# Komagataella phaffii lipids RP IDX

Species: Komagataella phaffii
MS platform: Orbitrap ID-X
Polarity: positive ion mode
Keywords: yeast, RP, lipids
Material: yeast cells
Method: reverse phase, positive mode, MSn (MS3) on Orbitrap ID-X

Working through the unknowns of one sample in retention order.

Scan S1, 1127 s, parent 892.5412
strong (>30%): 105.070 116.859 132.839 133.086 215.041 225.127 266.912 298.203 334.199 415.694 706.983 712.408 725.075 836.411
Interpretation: Fragments with one fitting formula: 133.086 C6H13O3+, 105.070 C8H9+. Often a marker: 133.086 (polyethylene glycol unit); isomers are possible. No confident formula. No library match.

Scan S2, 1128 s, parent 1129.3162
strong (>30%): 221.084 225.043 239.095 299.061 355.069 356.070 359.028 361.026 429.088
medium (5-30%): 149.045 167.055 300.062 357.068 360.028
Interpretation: Reads as siloxane background ion.

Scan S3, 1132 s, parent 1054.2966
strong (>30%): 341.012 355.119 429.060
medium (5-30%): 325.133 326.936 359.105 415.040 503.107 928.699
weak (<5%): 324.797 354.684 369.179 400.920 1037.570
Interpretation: Reads as siloxane background ion. A better scan would help confirm this.

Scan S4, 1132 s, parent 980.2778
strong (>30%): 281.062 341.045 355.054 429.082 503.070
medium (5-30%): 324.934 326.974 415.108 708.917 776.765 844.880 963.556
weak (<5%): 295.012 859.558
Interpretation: Reads as siloxane background ion. A better scan would help confirm this.

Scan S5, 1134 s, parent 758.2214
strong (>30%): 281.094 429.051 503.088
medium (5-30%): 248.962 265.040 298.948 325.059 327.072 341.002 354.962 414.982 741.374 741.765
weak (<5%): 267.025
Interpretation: Reads as siloxane background ion. A better scan would help confirm this.

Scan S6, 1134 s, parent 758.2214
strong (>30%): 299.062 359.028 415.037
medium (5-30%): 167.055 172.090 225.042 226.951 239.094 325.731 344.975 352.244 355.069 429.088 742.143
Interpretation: Reads as siloxane background ion.

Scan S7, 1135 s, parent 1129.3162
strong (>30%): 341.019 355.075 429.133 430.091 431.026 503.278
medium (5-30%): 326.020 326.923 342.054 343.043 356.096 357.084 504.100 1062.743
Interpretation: Reads as siloxane background ion. A better scan would help confirm this.

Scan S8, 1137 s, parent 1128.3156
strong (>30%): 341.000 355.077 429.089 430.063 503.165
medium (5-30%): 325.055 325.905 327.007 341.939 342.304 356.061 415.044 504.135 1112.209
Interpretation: Reads as siloxane background ion. A better scan would help confirm this.

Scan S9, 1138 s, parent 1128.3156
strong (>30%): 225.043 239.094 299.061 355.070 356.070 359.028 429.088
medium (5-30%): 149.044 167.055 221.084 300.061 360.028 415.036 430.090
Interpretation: Reads as siloxane background ion.

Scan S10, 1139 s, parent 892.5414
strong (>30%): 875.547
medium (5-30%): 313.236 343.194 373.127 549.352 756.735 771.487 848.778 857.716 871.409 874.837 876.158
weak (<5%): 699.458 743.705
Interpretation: Best ion formula, uncertain: C48H78NO14+.

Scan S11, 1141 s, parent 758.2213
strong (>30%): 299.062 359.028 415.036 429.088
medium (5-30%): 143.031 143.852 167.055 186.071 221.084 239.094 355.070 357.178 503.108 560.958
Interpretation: Reads as siloxane background ion.

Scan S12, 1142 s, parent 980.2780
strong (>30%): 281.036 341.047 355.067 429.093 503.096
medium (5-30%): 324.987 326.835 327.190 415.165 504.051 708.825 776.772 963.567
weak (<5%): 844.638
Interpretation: Reads as siloxane background ion. A better scan would help confirm this.

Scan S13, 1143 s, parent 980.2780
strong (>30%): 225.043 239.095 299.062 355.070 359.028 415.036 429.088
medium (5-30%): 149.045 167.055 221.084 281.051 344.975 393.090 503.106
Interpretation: Fragments with one fitting formula: 149.045 C5H9O5+. No confident formula. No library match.

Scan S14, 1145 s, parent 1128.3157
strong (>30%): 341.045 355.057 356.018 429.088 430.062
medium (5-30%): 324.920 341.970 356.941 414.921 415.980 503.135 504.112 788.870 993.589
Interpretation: Reads as siloxane background ion. A better scan would help confirm this.

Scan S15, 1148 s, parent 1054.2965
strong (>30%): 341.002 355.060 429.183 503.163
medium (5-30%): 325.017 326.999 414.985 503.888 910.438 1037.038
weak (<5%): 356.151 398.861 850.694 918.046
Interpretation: Reads as siloxane background ion. A better scan would help confirm this.
